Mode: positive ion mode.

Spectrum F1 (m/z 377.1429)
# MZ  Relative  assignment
99.043  6  C5H7O2+
120.080  22  C8H10N+
128.106  7  C7H14NO+
134.027  7
144.065  6  C6H10NO3+
158.118  15  C8H16NO2+
166.087  9  C9H12NO2+
172.087  23  C10H10N3+
198.066  13
216.077  6  C11H10N3O2+ (loss of C6H11NO4)
243.087  100
244.090  13
359.138  7
377.145  57  precursor
Assignment: [M+H]+ of C17H20N4O6, probably Riboflavin, Cc1cc2nc3c(=O)[nH]c(=O)nc-3n(CC(O)C(O)C(O)CO)c2cc1C. Class: Pteridines and derivatives. (p = 0.88). tR 4.0 min.
Candidates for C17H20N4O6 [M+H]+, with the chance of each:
0.88 Riboflavin, Cc1cc2nc3c(=O)[nH]c(=O)nc-3n(CC(O)C(O)C(O)CO)c2cc1C
0.12 other

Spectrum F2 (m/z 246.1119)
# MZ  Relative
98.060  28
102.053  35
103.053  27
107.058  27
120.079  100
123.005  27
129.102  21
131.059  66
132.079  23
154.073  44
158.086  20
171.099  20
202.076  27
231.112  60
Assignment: The ion is C14H16NO3+. This scan alone may not settle the call. Much of the strong signal is not assigned to this ion. tR 3.6 min.

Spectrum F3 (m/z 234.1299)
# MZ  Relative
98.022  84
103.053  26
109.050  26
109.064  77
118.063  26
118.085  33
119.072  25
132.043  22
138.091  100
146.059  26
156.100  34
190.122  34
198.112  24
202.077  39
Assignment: Candidate ion formulas, none certain: C10H20NO5+, score 0.65. If right, neutral C10H19NO5, [M+H]+. Under C10H20NO5+: peaks explained: 198.112 C10H16NO3+, 146.059 C9H8NO+, 138.091 C8H12NO+, 132.043 C8H6NO+, 118.085 C5H12NO2+, 118.063 C8H8N+, 109.064 C7H9O+, 109.050 C3H9O4+, 103.053 C8H7+, 98.022 C4H4NO2+. tR 1.9 min.

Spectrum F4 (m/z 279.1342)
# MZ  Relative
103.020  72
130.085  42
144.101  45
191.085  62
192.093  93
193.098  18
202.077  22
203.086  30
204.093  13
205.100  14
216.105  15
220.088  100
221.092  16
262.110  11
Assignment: Candidate ion formulas, none certain: C11H23N2O4S+, score 0.55. If right, neutral C11H22N2O4S, [M+H]+. Under C11H23N2O4S+: fragment formulas: 262.110 C11H20NO4S+, 216.105 C10H18NO2S+, 205.100 C8H17N2O2S+, 203.086 C8H15N2O2S+, 191.085 C7H15N2O2S+, 144.101 C7H14NO2+, 130.085 C6H12NO2+, 103.020 C4H7OS+. Precursor loses NH3 to 262.110. tR 3.6 min.

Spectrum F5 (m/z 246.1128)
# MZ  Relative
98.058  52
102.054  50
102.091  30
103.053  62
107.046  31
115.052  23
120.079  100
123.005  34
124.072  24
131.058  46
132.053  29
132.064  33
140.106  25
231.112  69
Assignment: Tentative composition C14H16NO3+. This scan alone may not settle the call. tR 3.6 min.

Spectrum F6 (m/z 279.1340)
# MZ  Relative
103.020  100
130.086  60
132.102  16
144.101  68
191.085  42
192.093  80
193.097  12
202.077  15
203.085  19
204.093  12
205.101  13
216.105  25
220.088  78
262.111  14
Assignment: Candidate ion formulas, none certain: C11H23N2O4S+, score 0.60. If right, neutral C11H22N2O4S, [M+H]+. Under C11H23N2O4S+: peaks explained: 262.111 C11H20NO4S+, 216.105 C10H18NO2S+, 205.101 C8H17N2O2S+, 203.085 C8H15N2O2S+, 191.085 C7H15N2O2S+, 144.101 C7H14NO2+, 132.102 C6H14NO2+, 130.086 C6H12NO2+, 103.020 C4H7OS+. tR 3.8 min.

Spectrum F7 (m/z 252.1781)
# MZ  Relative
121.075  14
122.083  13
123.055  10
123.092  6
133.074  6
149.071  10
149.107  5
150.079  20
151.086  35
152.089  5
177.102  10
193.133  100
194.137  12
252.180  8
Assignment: Unassigned. tR 3.6 min.

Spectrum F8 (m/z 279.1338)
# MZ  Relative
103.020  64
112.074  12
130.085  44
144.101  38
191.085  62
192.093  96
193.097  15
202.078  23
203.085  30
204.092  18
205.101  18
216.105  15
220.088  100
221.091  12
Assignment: Candidate ion formulas, none certain: C11H23N2O4S+, score 0.52. If right, neutral C11H22N2O4S, [M+H]+. Under C11H23N2O4S+: fragments: 216.105 C10H18NO2S+, 205.101 C8H17N2O2S+, 203.085 C8H15N2O2S+, 191.085 C7H15N2O2S+, 144.101 C7H14NO2+, 130.085 C6H12NO2+, 112.074 C6H10NO+, 103.020 C4H7OS+. tR 3.5 min.

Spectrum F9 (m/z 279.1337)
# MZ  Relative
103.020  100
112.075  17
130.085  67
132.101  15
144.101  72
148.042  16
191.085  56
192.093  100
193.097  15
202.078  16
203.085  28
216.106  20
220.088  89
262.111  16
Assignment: Candidate ion formulas, none certain: C11H23N2O4S+, score 0.09. tR 3.7 min.

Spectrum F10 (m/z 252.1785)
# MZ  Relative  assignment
95.059  4  C5H7N2+ (loss of C7H15N3O)
121.075  11  C7H9N2+ (loss of C5H13N3O)
122.083  12
123.054  7  C6H7N2O+ (loss of C6H15N3)
123.090  4
128.105  4
149.070  11  C8H9N2O+ (loss of C4H13N3)
149.108  3
150.077  14  C6H8N5+ (loss of C6H14O)
151.086  38  C8H11N2O+ (loss of C4H11N3)
165.139  3
177.102  9  C10H13N2O+ (loss of C2H9N3)
193.134  100  C11H17N2O+ (loss of CH5N3)
194.136  12
Assignment: C12H22N5O+; most likely C12H21N5O as [M+H]+. No structure assigned. Class: Diazines. This scan alone may not settle the call. (p = 0.82). tR 3.8 min.
Candidates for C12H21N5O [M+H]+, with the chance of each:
0.17 CC(C)C1C(=O)C(CCCNC(=N)N)=NC=C1N
0.07 CCC(C)c1ncc(CCCNC(=N)N)[nH]c1=O (in silico)
0.05 Arglecin, CC(C)Cc1ncc(CCCNC(=N)N)[nH]c1=O
0.71 other

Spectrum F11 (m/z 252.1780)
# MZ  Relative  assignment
95.059  3
121.075  12  C7H9N2+ (loss of C5H13N3O)
122.083  8
123.054  8  C6H7N2O+ (loss of C6H15N3)
123.091  5  C7H11N2+ (loss of C5H11N3O)
133.075  3
149.070  10  C8H9N2O+ (loss of C4H13N3)
150.078  16  C6H8N5+ (loss of C6H14O)
151.086  35  C8H11N2O+ (loss of C4H11N3)
165.139  4
177.103  11  C10H13N2O+ (loss of C2H9N3)
193.134  100  C11H17N2O+ (loss of CH5N3)
194.137  9
252.182  4  precursor
Assignment: Tentative composition C12H22N5O+. This scan alone may not settle the call. (p = 0.60). tR 3.7 min.
Candidates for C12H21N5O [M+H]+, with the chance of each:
0.12 CC(C)C1C(=O)C(CCCNC(=N)N)=NC=C1N
0.05 CCC(C)c1ncc(CCCNC(=N)N)[nH]c1=O (in silico)
0.04 Arglecin, CC(C)Cc1ncc(CCCNC(=N)N)[nH]c1=O
0.79 other

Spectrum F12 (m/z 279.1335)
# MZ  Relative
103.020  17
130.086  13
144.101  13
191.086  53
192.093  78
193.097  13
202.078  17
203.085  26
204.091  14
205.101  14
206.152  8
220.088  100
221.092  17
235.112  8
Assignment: Candidate ion formulas, none certain: C11H23N2O4S+, score 0.26. tR 3.5 min.

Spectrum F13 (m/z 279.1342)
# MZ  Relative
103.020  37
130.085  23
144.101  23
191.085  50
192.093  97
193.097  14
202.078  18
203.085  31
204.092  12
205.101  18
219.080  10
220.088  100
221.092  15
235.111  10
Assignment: Candidate ion formulas, none certain: C11H23N2O4S+, score 0.55. If right, neutral C11H22N2O4S, [M+H]+. Under C11H23N2O4S+: fragments: 235.111 C9H19N2O3S+, 219.080 C8H15N2O3S+, 205.101 C8H17N2O2S+, 203.085 C8H15N2O2S+, 191.085 C7H15N2O2S+, 144.101 C7H14NO2+, 130.085 C6H12NO2+, 103.020 C4H7OS+. tR 3.5 min.

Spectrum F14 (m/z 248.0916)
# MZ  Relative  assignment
98.059  28  C5H8NO+ (loss of C8H6O3)
103.053  21  C8H7+ (loss of C5H7NO4)
112.075  17  C6H10NO+ (loss of C7H4O3)
115.052  64  C9H7+ (loss of C4H7NO4)
118.064  23  C8H8N+ (loss of C5H6O4)
120.079  54  C8H10N+ (loss of C5H4O4)
121.077  16
130.064  100  C9H8N+ (loss of C4H6O4)
132.042  17  C8H6NO+ (loss of C5H8O3)
136.074  22  C8H10NO+ (loss of C5H4O3)
147.093  26
158.060  63  C10H8NO+ (loss of C3H6O3)
175.033  24
201.102  35
Assignment: Tentative composition C13H14NO4+. This scan alone may not settle the call. (p = 0.56). tR 1.7 min.

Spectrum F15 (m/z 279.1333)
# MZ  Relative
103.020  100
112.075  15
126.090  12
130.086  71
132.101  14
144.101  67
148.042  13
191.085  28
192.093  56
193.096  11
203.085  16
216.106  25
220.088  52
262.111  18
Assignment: Candidate ion formulas, none certain: C11H23N2O4S+, score 0.25. tR 3.7 min.

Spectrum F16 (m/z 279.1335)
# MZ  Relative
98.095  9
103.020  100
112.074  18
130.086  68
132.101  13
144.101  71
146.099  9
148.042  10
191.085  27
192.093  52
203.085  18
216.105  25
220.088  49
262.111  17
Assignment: Candidate ion formulas, none certain: C11H23N2O4S+, score 0.56. If right, neutral C11H22N2O4S, [M+H]+. Under C11H23N2O4S+: main product ions: 262.111 C11H20NO4S+, 216.105 C10H18NO2S+, 203.085 C8H15N2O2S+, 191.085 C7H15N2O2S+, 148.042 C5H10NO2S+, 146.099 C7H16NS+, 144.101 C7H14NO2+, 132.101 C6H14NO2+, 130.086 C6H12NO2+, 112.074 C6H10NO+, 103.020 C4H7OS+, 98.095 C6H12N+. tR 3.7 min.

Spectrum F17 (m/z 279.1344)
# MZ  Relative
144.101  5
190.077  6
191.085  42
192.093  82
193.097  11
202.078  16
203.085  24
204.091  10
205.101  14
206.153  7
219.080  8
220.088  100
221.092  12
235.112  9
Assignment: Candidate ion formulas, none certain: C11H23N2O4S+, score 0.12. tR 3.4 min.

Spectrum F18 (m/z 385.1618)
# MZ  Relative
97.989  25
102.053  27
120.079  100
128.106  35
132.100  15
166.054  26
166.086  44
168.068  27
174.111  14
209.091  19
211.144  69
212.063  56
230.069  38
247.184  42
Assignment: Small ions: 102.053 C4H8NO2+. tR 3.9 min.

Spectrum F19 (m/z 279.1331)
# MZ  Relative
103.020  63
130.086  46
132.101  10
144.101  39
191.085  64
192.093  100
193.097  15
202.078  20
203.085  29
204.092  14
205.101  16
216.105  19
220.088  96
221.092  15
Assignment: Candidate ion formulas, none certain: C11H23N2O4S+, score 0.28. tR 3.6 min.

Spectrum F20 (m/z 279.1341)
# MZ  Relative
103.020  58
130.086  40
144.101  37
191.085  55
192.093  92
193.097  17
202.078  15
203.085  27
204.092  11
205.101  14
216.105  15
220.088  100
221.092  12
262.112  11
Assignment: Candidate ion formulas, none certain: C11H23N2O4S+, score 0.55. If right, neutral C11H22N2O4S, [M+H]+. Under C11H23N2O4S+: fragment formulas: 262.112 C11H20NO4S+, 216.105 C10H18NO2S+, 205.101 C8H17N2O2S+, 203.085 C8H15N2O2S+, 191.085 C7H15N2O2S+, 144.101 C7H14NO2+, 130.086 C6H12NO2+, 103.020 C4H7OS+. tR 3.6 min.

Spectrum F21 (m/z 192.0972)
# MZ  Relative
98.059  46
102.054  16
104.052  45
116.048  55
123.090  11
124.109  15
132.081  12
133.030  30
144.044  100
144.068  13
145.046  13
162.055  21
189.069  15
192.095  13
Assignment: Tentative composition C9H15NNaO2+. This ion alone may not settle the call. Much of the strong signal is not assigned to this ion. tR 1.8 min.

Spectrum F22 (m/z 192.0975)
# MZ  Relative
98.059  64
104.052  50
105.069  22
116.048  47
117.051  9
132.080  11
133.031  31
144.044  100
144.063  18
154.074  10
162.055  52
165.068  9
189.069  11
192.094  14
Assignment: The ion is C9H15NNaO2+. This ion alone may not settle the call. Much of the strong signal is not assigned to this ion. tR 1.8 min.

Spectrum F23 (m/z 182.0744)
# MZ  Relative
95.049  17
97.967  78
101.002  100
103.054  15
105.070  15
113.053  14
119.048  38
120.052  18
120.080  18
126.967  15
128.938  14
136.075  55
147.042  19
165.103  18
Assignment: Not annotated. tR 1.8 min.

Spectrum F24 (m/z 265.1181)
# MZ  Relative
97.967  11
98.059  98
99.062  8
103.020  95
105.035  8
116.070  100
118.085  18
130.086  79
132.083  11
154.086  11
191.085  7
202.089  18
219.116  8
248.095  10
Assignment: Candidate ion formulas, none certain: C10H21N2O4S+, score 0.52. If right, neutral C10H20N2O4S, [M+H]+. Under C10H21N2O4S+: fragments: 248.095 C10H18NO4S+, 219.116 C9H19N2O2S+, 202.089 C9H16NO2S+, 191.085 C7H15N2O2S+, 154.086 C8H12NO2+, 132.083 C6H14NS+, 130.086 C6H12NO2+, 118.085 C5H12NO2+, 116.070 C5H10NO2+, 105.035 C4H9OS+, 103.020 C4H7OS+, 98.059 C5H8NO+, 97.967 C3NOS+. tR 1.6 min.

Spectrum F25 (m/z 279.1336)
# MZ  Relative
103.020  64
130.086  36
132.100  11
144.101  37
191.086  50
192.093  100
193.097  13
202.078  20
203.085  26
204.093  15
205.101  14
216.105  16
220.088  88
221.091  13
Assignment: Candidate ion formulas, none certain: C11H23N2O4S+, score 0.41. tR 3.5 min.

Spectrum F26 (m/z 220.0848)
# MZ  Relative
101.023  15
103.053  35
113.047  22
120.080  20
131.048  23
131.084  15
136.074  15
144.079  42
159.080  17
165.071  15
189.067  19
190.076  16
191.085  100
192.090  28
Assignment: Precursor loses CH2O to 190.076. tR 1.9 min.

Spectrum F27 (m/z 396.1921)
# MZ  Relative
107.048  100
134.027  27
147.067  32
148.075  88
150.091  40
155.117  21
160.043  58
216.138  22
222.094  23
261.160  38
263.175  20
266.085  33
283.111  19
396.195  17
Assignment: Candidate ion formulas, none certain: C19H30N3O4S+, score 0.38. tR 3.5 min.

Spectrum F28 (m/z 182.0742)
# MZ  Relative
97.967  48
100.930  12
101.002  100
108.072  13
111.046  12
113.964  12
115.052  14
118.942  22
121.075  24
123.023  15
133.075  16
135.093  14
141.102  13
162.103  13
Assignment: Not annotated. tR 1.6 min.

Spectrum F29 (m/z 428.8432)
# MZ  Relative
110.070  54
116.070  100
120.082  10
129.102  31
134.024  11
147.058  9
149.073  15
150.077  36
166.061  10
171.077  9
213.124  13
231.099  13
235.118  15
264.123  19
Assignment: Small ions: 116.070 C5H10NO2+. tR 3.8 min.

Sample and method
Organism or sample type: Photorhabdus or Xenorhabdus
MS platform: impact
Preparation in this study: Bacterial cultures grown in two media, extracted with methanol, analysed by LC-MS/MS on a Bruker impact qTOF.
Sample: method: Bruker impact qTOF LC-MS/MS; extract: methanol; material: bacterial culture extract
Title: PhotoXeno Thai screen
MassIVE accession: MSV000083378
